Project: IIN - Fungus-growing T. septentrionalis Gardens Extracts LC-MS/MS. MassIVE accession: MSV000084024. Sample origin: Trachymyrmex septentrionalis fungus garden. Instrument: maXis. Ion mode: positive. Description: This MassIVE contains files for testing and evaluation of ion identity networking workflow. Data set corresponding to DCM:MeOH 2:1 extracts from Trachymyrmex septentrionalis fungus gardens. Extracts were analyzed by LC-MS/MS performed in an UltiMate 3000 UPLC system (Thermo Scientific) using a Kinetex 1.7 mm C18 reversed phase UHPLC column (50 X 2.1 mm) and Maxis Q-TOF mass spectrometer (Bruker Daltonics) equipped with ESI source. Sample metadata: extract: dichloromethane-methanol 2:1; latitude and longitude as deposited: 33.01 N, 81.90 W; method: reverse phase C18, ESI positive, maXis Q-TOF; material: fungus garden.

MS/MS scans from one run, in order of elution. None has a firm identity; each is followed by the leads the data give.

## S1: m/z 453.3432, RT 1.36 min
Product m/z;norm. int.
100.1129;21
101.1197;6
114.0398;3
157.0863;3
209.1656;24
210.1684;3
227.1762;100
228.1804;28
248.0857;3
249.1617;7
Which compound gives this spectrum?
Ion formula probably C24H45N4O4+. Estimated probability 0.74.

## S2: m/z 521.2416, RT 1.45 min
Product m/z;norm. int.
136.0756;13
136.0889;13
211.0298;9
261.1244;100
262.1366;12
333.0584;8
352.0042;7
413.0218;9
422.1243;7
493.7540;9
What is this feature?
Composition C28H33N4O6+; not identified further. This scan alone may not settle the call. Estimated probability 0.93.

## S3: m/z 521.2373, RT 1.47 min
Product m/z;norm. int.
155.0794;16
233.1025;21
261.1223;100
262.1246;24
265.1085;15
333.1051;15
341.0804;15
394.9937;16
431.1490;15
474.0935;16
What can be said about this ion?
Composition C28H33N4O6+; not identified further. This scan alone may not settle the call. Estimated probability 0.92.

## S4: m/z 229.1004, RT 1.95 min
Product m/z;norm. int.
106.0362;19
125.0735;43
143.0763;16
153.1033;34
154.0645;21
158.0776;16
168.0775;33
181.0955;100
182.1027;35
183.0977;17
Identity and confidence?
Composition C10H17N2O2S+; not identified further. This scan alone may not settle the call.

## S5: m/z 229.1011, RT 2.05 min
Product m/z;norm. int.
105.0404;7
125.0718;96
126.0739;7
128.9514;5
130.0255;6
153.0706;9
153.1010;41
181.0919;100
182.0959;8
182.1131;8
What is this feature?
Ion C10H17N2O2S+, likely [M+H]+ of C10H16N2O2S; structure open. This scan alone may not settle the call. Estimated probability 0.83.
Structure candidates for C10H16N2O2S [M+H]+, most likely first: 0.33 cyclo(methionylpropyl), CSCCC1NC(=O)C2CCCN2C1=O | 0.67 none of these

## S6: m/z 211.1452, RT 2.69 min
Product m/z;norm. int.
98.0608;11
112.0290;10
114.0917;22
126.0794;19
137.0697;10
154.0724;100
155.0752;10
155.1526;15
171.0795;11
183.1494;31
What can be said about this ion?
Precursor loses CO to 183.1494. Assigned ions: 183.1494 C10H19N2O+, 114.0917 C6H12NO+, 98.0608 C5H8NO+. Tentatively Cyclo(proline-leucine), CC(C)CC1NC(=O)C2CCCN2C1=O or a related isomer (C11H18N2O2, [M+H]+). Estimated probability 0.54.
Structure candidates for C11H18N2O2 [M+H]+, most likely first: 0.54 Cyclo(proline-leucine), CC(C)CC1NC(=O)C2CCCN2C1=O | 0.46 none of these

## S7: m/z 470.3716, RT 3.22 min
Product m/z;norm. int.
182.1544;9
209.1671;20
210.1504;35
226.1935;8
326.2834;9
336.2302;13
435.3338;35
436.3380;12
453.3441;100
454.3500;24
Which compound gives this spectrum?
Precursor loses NH3 to 453.3441, H2O + NH3 to 435.3338. Main product ions: 453.3441 C24H45N4O4+, 435.3338 C24H43N4O3+. Ion C24H48N5O4+, likely [M+NH4]+ of C24H44N4O4; structure open. Likely class: Lactams. Estimated probability 0.88.
Structure candidates for C24H44N4O4 [M+NH4]+, most likely first: 0.45 O=C1CCCCC(=O)NCCCCCCNC(=O)CCCCC(=O)NCCCCCCN1 | 0.05 O=C1CCCCCNC(=O)CCCCCNC(=O)CCCCCNC(=O)CCCCCN1 | 0.50 none of these

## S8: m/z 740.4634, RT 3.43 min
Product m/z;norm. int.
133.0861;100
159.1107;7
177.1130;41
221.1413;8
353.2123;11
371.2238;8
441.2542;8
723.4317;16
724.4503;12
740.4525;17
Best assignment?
Main product ions: 723.4317 C32H67O17+, 177.1130 C8H17O4+, 133.0861 C6H13O3+. Tentatively HO-PEG16-OH, OCCOCCOCCOCCOCCOCCOCCOCCOCCOCCOCCOCCOCCOCCOCCOCCO (C32H66O17, [M+NH4]+). Estimated probability 0.54.
Structure candidates for C32H66O17 [M+NH4]+, most likely first: 0.54 HO-PEG16-OH, OCCOCCOCCOCCOCCOCCOCCOCCOCCOCCOCCOCCOCCOCCOCCOCCO | 0.46 none of these

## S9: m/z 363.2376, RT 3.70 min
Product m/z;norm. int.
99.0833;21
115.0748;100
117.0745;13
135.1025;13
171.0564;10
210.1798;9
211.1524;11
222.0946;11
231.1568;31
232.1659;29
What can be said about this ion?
Candidate ion formulas, none certain: C19H31N4O3+ (score 0.09, explains 45%).

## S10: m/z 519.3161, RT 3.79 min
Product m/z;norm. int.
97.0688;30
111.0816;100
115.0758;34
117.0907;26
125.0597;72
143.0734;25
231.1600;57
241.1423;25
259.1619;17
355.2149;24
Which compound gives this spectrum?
By mass alone: 111.0816 C7H11O+. Candidate ion formulas, none certain: C25H48N2O7P+ (score 0.11, explains 81%).

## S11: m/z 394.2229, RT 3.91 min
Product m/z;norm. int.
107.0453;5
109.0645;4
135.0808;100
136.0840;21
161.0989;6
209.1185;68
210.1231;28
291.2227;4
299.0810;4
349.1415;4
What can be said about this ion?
Peaks explained: 209.1185 C12H17O3+, 135.0808 C9H11O+. [M+NH4]+ of C21H28O6, probably Bisphenol A bis(2,3-dihydroxypropyl) ether, CC(C)(c1ccc(OCC(O)CO)cc1)c1ccc(OCC(O)CO)cc1. Estimated probability 0.84.
Structure candidates for C21H28O6 [M+NH4]+, most likely first: 0.84 Bisphenol A bis(2,3-dihydroxypropyl) ether, CC(C)(c1ccc(OCC(O)CO)cc1)c1ccc(OCC(O)CO)cc1 | 0.16 none of these

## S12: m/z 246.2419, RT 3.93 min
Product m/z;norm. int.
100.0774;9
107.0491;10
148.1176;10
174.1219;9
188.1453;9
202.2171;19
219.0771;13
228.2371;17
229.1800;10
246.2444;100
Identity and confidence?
Ion formula probably C14H32NO2+.

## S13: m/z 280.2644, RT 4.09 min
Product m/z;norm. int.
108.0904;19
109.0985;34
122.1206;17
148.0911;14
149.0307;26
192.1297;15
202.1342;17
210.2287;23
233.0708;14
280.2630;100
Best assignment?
Ion formula probably C18H34NO+. This scan alone may not settle the call. Much of the strong signal is not assigned to this ion.

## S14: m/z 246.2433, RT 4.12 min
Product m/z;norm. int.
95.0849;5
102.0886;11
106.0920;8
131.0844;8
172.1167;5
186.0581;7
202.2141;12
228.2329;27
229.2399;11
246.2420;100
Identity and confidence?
Precursor loses H2O to 228.2329. Fragments: 228.2329 C14H30NO+, 95.0849 C7H11+. Ion formula probably C14H32NO2+.

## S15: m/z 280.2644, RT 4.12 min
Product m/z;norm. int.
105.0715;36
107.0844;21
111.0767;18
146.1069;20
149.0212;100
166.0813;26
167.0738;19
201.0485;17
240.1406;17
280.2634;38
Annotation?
Ion formula probably C18H34NO+. This scan alone may not settle the call. Much of the strong signal is not assigned to this ion.

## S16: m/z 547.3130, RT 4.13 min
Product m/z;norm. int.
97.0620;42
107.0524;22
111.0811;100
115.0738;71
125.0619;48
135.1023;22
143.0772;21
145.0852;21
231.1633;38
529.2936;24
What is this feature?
By mass alone: 111.0811 C7H11O+.

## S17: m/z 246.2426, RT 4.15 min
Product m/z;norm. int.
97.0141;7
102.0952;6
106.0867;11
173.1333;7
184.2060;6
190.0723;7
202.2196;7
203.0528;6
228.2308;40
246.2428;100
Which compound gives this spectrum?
Precursor loses H2O to 228.2308. Ion formula probably C14H32NO2+.

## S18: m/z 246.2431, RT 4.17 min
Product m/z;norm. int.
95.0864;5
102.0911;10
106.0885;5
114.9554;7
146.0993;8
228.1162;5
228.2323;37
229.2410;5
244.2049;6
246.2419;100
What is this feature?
Precursor loses H2O to 228.2323. Main product ions: 228.2323 C14H30NO+, 102.0911 C5H12NO+, 95.0864 C7H11+. Ion C14H32NO2+, likely [M+H]+ of C14H31NO2; structure open.

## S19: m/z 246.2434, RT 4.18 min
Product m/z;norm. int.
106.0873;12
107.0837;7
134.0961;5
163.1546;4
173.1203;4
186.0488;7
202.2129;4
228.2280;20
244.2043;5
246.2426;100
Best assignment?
Ion formula probably C14H32NO2+.

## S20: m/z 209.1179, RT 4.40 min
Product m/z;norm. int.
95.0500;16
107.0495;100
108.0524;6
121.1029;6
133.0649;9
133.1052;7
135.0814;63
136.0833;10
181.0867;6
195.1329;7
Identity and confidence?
Candidate ion formulas, none certain: C12H17O3+ (score 0.50, explains 44%). Under C12H17O3+: assigned ions: 135.0814 C9H11O+, 107.0495 C7H7O+, 95.0500 C6H7O+.

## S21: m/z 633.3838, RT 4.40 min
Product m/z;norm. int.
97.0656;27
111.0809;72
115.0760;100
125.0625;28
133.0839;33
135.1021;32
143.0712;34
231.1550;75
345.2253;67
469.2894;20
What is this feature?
By mass alone: 97.0656 C6H9O+.

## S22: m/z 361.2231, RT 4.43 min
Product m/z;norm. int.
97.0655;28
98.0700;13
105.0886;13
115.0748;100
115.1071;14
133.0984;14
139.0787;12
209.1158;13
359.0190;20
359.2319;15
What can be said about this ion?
By mass alone: 97.0655 C6H9O+. Candidate ion formulas, none certain: C19H29N4O3+ (score 0.09, explains 55%).

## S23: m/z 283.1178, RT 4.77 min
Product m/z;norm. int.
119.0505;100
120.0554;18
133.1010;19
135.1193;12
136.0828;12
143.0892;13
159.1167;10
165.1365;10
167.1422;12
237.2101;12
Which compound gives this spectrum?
Fragments: 167.1422 C11H19O+, 159.1167 C12H15+, 133.1010 C10H13+. Ion formula probably C14H19O6+.

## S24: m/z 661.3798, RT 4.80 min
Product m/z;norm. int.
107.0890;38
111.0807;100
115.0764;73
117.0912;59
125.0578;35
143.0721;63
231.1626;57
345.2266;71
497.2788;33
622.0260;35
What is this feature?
By mass alone: 115.0764 C6H11O2+.

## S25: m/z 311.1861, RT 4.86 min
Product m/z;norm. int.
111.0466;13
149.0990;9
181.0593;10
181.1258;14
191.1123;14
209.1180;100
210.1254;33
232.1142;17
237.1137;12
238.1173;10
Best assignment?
Ion formula probably C17H27O5+. This spectrum alone may not be enough to confirm it. Estimated probability 0.60.

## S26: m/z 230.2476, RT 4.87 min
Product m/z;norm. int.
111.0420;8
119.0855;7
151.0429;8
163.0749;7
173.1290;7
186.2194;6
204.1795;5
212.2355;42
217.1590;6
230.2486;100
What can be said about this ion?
Ion formula probably C14H32NO+.

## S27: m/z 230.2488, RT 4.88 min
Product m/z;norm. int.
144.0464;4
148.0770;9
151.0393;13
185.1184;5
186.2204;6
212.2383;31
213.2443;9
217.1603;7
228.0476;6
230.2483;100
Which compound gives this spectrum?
Precursor loses H2O to 212.2383. Ion formula probably C14H32NO+. This scan alone may not settle the call.

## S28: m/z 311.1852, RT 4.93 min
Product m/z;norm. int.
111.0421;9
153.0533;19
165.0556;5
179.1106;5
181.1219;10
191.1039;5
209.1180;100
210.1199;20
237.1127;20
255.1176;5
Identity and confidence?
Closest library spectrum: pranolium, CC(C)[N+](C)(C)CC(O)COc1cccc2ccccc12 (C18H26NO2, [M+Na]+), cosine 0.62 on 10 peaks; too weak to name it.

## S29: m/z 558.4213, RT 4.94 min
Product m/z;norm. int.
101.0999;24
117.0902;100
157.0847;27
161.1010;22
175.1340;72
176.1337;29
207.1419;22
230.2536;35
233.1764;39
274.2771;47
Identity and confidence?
Not annotated.

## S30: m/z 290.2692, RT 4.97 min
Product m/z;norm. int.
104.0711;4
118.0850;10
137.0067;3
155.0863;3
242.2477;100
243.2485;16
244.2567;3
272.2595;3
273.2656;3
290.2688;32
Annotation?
Ion C16H36NO3+, likely [M+H]+ of C16H35NO3; structure open. Likely class: Organonitrogen compounds. Estimated probability 0.76.
Structure candidates for C16H35NO3 [M+H]+, most likely first: 0.46 N,N-bis(2-hydroxyethyl)dodecan-1-amine oxide, CCCCCCCCCCCC[N+]([O-])(CCO)CCO | 0.54 none of these

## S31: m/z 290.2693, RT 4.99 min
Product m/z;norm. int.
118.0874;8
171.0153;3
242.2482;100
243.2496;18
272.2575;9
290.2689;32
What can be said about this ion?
Main product ions: 272.2575 C16H34NO2+, 242.2482 C15H32NO+. Ion C16H36NO3+, likely [M+H]+ of C16H35NO3; structure open. Likely class: Organonitrogen compounds. Estimated probability 0.78.
Structure candidates for C16H35NO3 [M+H]+, most likely first: 0.46 N,N-bis(2-hydroxyethyl)dodecan-1-amine oxide, CCCCCCCCCCCC[N+]([O-])(CCO)CCO | 0.54 none of these

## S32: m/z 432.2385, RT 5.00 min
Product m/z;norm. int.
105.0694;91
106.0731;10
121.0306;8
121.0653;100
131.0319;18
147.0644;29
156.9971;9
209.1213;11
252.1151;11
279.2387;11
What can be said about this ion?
Ion C24H34NO6+, likely [M+NH4]+ of C24H30O6; structure open. This scan alone may not settle the call. Estimated probability 0.91.

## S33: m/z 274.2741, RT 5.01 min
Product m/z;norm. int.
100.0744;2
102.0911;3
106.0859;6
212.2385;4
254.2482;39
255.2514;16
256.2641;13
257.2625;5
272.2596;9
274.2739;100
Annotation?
Precursor loses H2O to 256.2641. Assigned ions: 256.2641 C16H34NO+, 212.2385 C14H30N+, 106.0859 C4H12NO2+. Composition C16H36NO2+; not identified further.

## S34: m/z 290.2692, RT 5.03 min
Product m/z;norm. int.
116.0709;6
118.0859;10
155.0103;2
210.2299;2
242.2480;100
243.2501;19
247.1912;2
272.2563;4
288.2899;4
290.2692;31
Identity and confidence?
Ion formula probably C16H36NO3+. This scan alone may not settle the call. Estimated probability 0.77.
